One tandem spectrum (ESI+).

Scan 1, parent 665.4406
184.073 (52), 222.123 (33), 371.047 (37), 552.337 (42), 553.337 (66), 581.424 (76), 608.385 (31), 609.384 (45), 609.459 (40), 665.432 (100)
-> Formula: undetermined. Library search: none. tR 3309 s.

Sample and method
Organism or sample type: Homo sapiens
Acquired on: LTQ Orbitrap Velos
Sample: method: lipidomics LC-MS/MS positive mode, HSS T3 column, LTQ Orbitrap Velos; material: primary human airway epithelial cells; time: 0 h; treatment: mock infection
Project: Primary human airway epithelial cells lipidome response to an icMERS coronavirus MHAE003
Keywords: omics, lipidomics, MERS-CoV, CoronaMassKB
